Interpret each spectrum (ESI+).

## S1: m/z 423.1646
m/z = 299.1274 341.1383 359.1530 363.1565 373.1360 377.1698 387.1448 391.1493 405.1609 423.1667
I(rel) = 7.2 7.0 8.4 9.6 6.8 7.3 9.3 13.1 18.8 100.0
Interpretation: Composition C21H27O9+; not identified further. This scan alone may not settle the call. Eluted at 4.1 min.

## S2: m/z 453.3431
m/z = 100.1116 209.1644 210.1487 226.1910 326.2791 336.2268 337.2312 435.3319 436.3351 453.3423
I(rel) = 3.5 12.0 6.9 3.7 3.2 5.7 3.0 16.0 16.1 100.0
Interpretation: Composition C24H45N4O4+; not identified further. Confidence 1.00. Eluted at 4.2 min.
Annotated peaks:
  453.3423 C24H45N4O4+ precursor
  435.3319 C24H43N4O3+ (loss of H2O)
  336.2268 C18H30N3O3+
  326.2791 C18H36N3O2+
  226.1910 C12H24N3O+
  210.1487 C12H20NO2+
  209.1644 C12H21N2O+
  100.1116 C6H14N+

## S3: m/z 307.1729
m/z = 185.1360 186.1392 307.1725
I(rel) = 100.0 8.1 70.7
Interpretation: Tentative composition C14H27O7+. Another ion of the same compound would help confirm this. Some main peaks are unassigned, so the spectrum may be mixed. Eluted at 4.2 min.

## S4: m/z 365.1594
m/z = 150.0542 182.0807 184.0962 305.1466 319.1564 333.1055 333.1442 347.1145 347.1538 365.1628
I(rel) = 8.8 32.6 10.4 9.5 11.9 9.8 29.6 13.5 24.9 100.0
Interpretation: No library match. No confident formula. Eluted at 4.3 min.

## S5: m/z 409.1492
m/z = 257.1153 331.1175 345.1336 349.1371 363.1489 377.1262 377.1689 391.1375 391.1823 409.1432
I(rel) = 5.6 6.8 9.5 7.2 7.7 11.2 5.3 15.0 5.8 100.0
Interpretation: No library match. No confident formula. Neutral losses: H2O to 391.1375, CH2O2 + H2O to 345.1336. Eluted at 4.3 min.

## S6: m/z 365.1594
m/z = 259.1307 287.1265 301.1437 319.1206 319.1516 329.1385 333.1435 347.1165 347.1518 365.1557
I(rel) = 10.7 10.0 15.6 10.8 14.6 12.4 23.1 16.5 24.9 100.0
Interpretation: Reads as metal adduct ion. Confidence 0.70. Eluted at 4.4 min.

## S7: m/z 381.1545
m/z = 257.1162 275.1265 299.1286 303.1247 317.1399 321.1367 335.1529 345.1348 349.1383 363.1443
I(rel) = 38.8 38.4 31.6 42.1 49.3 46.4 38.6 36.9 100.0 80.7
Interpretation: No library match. Tentative formulas, best first: C20H21N4O4+ (83% of fragment height). Top candidate: [M+H]+ of C20H20N4O4. If C20H21N4O4+: assigned ions: 363.1443 C20H19N4O3+, 345.1348 C20H17N4O2+, 317.1399 C19H17N4O+, 257.1162 C16H17O3+. Neutral losses: H2O to 363.1443, 2 H2O to 345.1348, CH2O2 + H2O to 317.1399. Eluted at 4.5 min.

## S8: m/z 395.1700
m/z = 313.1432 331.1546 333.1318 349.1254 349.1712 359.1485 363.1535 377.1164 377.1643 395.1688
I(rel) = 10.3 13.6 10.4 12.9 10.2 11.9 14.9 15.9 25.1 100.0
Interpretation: Likely formula C20H26O8 ([M+H]+, ion C20H27O8+). Confidence 0.90. Eluted at 4.5 min.
Annotated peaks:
  395.1688 C20H27O8+ precursor
  359.1485 C20H23O6+ (loss of 2 H2O)
  349.1254 C18H21O7+ (loss of C2H6O)
  333.1318 C18H21O6+ (loss of C2H6O2)
  331.1546 C19H23O5+ (loss of CH2O2 + H2O)
  313.1432 C19H21O4+ (loss of CH6O4)

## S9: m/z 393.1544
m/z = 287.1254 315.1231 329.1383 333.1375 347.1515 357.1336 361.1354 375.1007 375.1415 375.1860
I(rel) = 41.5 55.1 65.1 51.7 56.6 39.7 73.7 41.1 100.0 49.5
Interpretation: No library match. No confident formula. Neutral losses: H2O to 375.1415, 2 H2O to 357.1336, CH2O2 + H2O to 329.1383. Eluted at 4.5 min.

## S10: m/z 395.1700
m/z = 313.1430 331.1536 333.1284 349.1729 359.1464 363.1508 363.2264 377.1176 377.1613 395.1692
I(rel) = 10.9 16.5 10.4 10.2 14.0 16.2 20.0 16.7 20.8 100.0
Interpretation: Likely formula C20H26O8 ([M+H]+, ion C20H27O8+). Eluted at 4.6 min.

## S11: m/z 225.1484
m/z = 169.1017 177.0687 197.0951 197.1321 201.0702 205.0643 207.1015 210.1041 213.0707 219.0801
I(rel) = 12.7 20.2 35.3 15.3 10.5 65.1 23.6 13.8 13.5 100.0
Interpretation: Composition C13H21O3+; not identified further. This scan alone may not settle the call. Eluted at 4.7 min.

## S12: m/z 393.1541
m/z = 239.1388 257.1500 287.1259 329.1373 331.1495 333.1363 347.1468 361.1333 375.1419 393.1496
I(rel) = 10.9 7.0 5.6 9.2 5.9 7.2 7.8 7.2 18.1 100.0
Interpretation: Likely formula C20H24O8 ([M+H]+, ion C20H25O8+). Confidence 0.84. Eluted at 4.7 min.
Annotated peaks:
  393.1496 C20H25O8+ precursor
  375.1419 C20H23O7+ (loss of H2O)
  347.1468 C19H23O6+ (loss of CH2O2)
  329.1373 C19H21O5+ (loss of CH2O2 + H2O)
  287.1259 C17H19O4+

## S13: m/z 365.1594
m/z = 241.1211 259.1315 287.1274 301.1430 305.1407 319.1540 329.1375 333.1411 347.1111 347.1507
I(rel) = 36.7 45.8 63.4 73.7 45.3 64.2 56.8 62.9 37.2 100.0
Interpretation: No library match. Tentative formulas, best first: C20H21N4O3+ (81% of fragment height). Top candidate: [M+H]+ of C20H20N4O3. If C20H21N4O3+: fragments: 347.1507 C20H19N4O2+, 329.1375 C20H17N4O+, 319.1540 C19H19N4O+, 301.1430 C19H17N4+, 287.1274 C18H15N4+, 259.1315 C16H19O3+, 241.1211 C16H17O2+. Neutral losses: 2 H2O to 329.1375, CH2O2 to 319.1540, CH2O2 + H2O to 301.1430. Eluted at 4.7 min.

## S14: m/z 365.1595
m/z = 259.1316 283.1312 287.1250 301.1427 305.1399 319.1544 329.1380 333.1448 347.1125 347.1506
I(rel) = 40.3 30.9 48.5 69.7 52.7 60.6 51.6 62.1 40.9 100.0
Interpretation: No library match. Tentative formulas, best first: C20H21N4O3+ (91% of fragment height). Top candidate: [M+H]+ of C20H20N4O3. If C20H21N4O3+: fragment formulas: 347.1506 C20H19N4O2+, 329.1380 C20H17N4O+, 319.1544 C19H19N4O+, 301.1427 C19H17N4+, 283.1312 C18H19O3+, 259.1316 C16H19O3+. Neutral losses: 2 H2O to 329.1380, CH2O2 to 319.1544, C2H4O2 to 305.1399, CH2O2 + H2O to 301.1427. Eluted at 4.7 min.

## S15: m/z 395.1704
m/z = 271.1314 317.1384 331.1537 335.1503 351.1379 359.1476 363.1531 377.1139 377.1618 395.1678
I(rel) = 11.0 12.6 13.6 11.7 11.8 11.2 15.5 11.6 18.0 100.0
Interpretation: Likely formula C20H26O8 ([M+H]+, ion C20H27O8+). Confidence 0.91. Eluted at 4.7 min.
Annotated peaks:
  395.1678 C20H27O8+ precursor
  359.1476 C20H23O6+ (loss of 2 H2O)
  331.1537 C19H23O5+ (loss of CH2O2 + H2O)
  317.1384 C18H21O5+ (loss of C2H6O3)
  271.1314 C17H19O3+

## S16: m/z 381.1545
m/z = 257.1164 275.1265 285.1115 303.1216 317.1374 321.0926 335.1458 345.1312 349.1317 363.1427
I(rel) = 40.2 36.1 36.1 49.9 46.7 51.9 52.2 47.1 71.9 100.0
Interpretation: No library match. No confident formula. Neutral losses: H2O to 363.1427, 2 H2O to 345.1312, CH2O2 + H2O to 317.1374. Eluted at 4.8 min.

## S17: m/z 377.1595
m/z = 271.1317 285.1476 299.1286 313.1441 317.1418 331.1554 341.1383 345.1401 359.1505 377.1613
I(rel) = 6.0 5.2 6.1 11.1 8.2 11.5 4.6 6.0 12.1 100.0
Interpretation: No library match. Tentative formulas, best first: C21H21N4O3+ (78% of fragment height); C20H26ClN2O3+ (82% of fragment height). Top candidate: [M+H]+ of C21H20N4O3. If C21H21N4O3+: fragment formulas: 359.1505 C21H19N4O2+, 341.1383 C21H17N4O+, 331.1554 C20H19N4O+, 313.1441 C20H17N4+, 299.1286 C19H15N4+, 271.1317 C17H19O3+. Neutral losses: 2 H2O to 341.1383, CH2O2 to 331.1554, CH2O2 + H2O to 313.1441. Eluted at 4.8 min.

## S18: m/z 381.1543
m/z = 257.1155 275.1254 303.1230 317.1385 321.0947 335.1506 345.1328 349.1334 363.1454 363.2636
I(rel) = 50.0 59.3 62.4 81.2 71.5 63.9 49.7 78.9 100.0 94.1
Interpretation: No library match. No confident formula. Neutral losses: 2 H2O to 345.1328, CH2O2 + H2O to 317.1385. Eluted at 4.8 min.

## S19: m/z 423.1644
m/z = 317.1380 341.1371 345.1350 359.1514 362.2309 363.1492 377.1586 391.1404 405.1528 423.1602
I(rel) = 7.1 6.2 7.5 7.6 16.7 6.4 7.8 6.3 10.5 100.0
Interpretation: Likely formula C21H26O9 ([M+H]+, ion C21H27O9+). This scan alone may not settle the call. Confidence 0.75. Eluted at 4.9 min.
Annotated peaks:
  423.1602 C21H27O9+ precursor
  405.1528 C21H25O8+ (loss of H2O)
  377.1586 C20H25O7+ (loss of CH2O2)
  341.1371 C20H21O5+ (loss of CH6O4)
  317.1380 C18H21O5+

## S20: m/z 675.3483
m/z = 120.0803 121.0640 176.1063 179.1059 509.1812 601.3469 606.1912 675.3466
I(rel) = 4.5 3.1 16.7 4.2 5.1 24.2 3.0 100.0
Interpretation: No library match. No confident formula. Neutral losses: C2H2O3 to 601.3469. Small ions: 120.0803 C8H10N+. Commonly read as 120.0803 (phenylalanine immonium), though other structures fit. Eluted at 4.9 min.

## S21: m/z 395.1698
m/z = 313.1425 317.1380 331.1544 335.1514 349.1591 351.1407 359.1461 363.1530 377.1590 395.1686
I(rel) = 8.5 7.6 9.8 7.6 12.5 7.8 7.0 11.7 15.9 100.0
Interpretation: Likely formula C20H26O8 ([M+H]+, ion C20H27O8+). Confidence 0.89. Eluted at 4.9 min.
Annotated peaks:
  395.1686 C20H27O8+ precursor
  377.1590 C20H25O7+ (loss of H2O)
  359.1461 C20H23O6+ (loss of 2 H2O)
  351.1407 C18H23O7+ (loss of C2H4O)
  331.1544 C19H23O5+ (loss of CH2O2 + H2O)
  317.1380 C18H21O5+ (loss of C2H6O3)
  313.1425 C19H21O4+ (loss of CH6O4)

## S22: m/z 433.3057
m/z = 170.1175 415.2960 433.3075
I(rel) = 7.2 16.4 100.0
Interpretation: Likely formula C25H40N2O4 ([M+H]+, ion C25H41N2O4+). Confidence 0.81. Eluted at 4.9 min.
Annotated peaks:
  433.3075 C25H41N2O4+ precursor
  415.2960 C25H39N2O3+ (loss of H2O)
  170.1175 C9H16NO2+

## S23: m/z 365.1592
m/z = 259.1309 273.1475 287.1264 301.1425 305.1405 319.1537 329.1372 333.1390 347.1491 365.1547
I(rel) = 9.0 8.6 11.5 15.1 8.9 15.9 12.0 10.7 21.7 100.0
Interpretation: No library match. Tentative formulas, best first: C19H25O7+ (82% of fragment height); C20H21N4O3+ (87% of fragment height). Top candidate: [M+H]+ of C19H24O7. If C19H25O7+: assigned ions: 347.1491 C19H23O6+, 329.1372 C19H21O5+, 319.1537 C18H23O5+, 301.1425 C18H21O4+, 287.1264 C17H19O4+, 273.1475 C17H21O3+, 259.1309 C16H19O3+. Neutral losses: H2O to 347.1491, 2 H2O to 329.1372, CH2O2 to 319.1537, CH2O2 + H2O to 301.1425. Eluted at 5.0 min.

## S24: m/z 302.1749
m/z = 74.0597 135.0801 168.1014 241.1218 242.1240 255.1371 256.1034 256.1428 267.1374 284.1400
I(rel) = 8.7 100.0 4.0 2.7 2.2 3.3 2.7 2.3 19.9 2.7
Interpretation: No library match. Tentative formulas, best first: C18H24NO3+ (62% of fragment height). Top candidate: [M+H]+ of C18H23NO3. If C18H24NO3+: assigned ions: 267.1374 C18H19O2+, 135.0801 C9H11O+, 74.0597 C3H8NO+. Neutral losses: H2O + NH3 to 267.1374. Eluted at 5.0 min.

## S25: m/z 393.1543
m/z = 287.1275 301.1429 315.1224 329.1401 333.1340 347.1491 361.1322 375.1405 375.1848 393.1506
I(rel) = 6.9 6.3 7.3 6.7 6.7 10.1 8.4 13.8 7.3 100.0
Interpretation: Likely formula C20H24O8 ([M+H]+, ion C20H25O8+). Confidence 0.83. Eluted at 5.0 min.
Annotated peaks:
  393.1506 C20H25O8+ precursor
  375.1405 C20H23O7+ (loss of H2O)
  347.1491 C19H23O6+ (loss of CH2O2)
  333.1340 C18H21O6+ (loss of C2H4O2)
  315.1224 C18H19O5+ (loss of C2H6O3)
  301.1429 C18H21O4+ (loss of C2H4O4)
  287.1275 C17H19O4+

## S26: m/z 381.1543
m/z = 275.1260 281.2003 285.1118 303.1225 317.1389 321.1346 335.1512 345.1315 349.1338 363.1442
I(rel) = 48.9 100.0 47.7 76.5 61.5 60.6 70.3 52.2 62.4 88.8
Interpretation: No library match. No confident formula. Neutral losses: H2O to 363.1442, 2 H2O to 345.1315, C2H4O2 to 321.1346, CH2O2 + H2O to 317.1389. Eluted at 5.0 min.

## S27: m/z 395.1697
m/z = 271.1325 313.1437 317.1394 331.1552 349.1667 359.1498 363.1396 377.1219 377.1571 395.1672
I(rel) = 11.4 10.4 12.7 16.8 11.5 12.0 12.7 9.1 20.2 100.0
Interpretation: Likely formula C20H26O8 ([M+H]+, ion C20H27O8+). Confidence 0.89. Eluted at 5.1 min.
Annotated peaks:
  395.1672 C20H27O8+ precursor
  377.1571 C20H25O7+ (loss of H2O)
  359.1498 C20H23O6+ (loss of 2 H2O)
  331.1552 C19H23O5+ (loss of CH2O2 + H2O)
  317.1394 C18H21O5+ (loss of C2H6O3)
  313.1437 C19H21O4+ (loss of CH6O4)
  271.1325 C17H19O3+

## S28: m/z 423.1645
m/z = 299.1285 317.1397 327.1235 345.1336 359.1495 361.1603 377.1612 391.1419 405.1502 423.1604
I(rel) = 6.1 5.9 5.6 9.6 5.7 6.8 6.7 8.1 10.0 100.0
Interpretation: Likely formula C21H26O9 ([M+H]+, ion C21H27O9+). Confidence 0.84. Eluted at 5.1 min.
Annotated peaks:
  423.1604 C21H27O9+ precursor
  405.1502 C21H25O8+ (loss of H2O)
  359.1495 C20H23O6+ (loss of CH2O2 + H2O)
  345.1336 C19H21O6+ (loss of C2H6O3)
  327.1235 C19H19O5+ (loss of C2H8O4)
  299.1285 C18H19O4+

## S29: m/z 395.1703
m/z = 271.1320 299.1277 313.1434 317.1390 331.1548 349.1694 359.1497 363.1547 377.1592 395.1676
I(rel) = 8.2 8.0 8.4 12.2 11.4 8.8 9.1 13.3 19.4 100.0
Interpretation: Likely formula C20H26O8 ([M+H]+, ion C20H27O8+). Confidence 0.90. Eluted at 5.1 min.
Annotated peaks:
  395.1676 C20H27O8+ precursor
  377.1592 C20H25O7+ (loss of H2O)
  359.1497 C20H23O6+ (loss of 2 H2O)
  331.1548 C19H23O5+ (loss of CH2O2 + H2O)
  317.1390 C18H21O5+ (loss of C2H6O3)
  313.1434 C19H21O4+ (loss of CH6O4)
  299.1277 C18H19O4+ (loss of C2H8O4)
  271.1320 C17H19O3+

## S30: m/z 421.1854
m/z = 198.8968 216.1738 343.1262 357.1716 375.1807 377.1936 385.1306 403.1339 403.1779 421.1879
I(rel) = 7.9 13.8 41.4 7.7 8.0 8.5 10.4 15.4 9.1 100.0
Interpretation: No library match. No confident formula. Neutral losses: CO2 to 377.1936, CH2O2 to 375.1807. Eluted at 5.1 min.

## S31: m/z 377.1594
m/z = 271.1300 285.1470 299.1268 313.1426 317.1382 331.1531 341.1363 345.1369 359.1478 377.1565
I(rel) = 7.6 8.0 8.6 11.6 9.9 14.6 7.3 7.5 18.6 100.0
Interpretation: Likely formula C20H24O7 ([M+H]+, ion C20H25O7+). Confidence 0.80. Eluted at 5.1 min.
Annotated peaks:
  377.1565 C20H25O7+ precursor
  359.1478 C20H23O6+ (loss of H2O)
  341.1363 C20H21O5+ (loss of 2 H2O)
  331.1531 C19H23O5+ (loss of CH2O2)
  317.1382 C18H21O5+ (loss of C2H4O2)
  313.1426 C19H21O4+ (loss of CH2O2 + H2O)
  299.1268 C18H19O4+ (loss of C2H6O3)
  285.1470 C18H21O3+ (loss of C2H4O4)
  271.1300 C17H19O3+

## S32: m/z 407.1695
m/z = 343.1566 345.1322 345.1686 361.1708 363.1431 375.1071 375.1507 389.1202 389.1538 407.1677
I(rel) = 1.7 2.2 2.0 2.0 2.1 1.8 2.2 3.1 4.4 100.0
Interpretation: Tentative composition C21H27O8+. Eluted at 5.2 min.

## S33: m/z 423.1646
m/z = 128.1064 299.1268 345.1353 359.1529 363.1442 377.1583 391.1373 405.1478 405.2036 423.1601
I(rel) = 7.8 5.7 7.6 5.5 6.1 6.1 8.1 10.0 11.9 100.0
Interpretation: Tentative composition C21H27O9+. Confidence 0.84. Eluted at 5.2 min.
Annotated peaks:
  423.1601 C21H27O9+ precursor
  391.1373 C20H23O8+ (loss of CH4O)
  377.1583 C20H25O7+ (loss of CH2O2)
  363.1442 C19H23O7+ (loss of C2H4O2)
  299.1268 C18H19O4+

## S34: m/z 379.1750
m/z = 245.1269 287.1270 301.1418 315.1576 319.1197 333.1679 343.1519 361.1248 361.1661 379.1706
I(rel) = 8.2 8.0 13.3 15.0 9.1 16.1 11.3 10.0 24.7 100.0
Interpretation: Likely formula C20H26O7 ([M+H]+, ion C20H27O7+). Confidence 0.96. Eluted at 5.3 min.
Annotated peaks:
  379.1706 C20H27O7+ precursor
  343.1519 C20H23O5+ (loss of 2 H2O)
  333.1679 C19H25O5+ (loss of CH2O2)
  315.1576 C19H23O4+ (loss of CH2O2 + H2O)
  301.1418 C18H21O4+ (loss of C2H6O3)
  287.1270 C17H19O4+ (loss of C3H8O3)

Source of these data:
Source given for the study: environmental samples
Instrument: LTQ Orbitrap Elite
Material: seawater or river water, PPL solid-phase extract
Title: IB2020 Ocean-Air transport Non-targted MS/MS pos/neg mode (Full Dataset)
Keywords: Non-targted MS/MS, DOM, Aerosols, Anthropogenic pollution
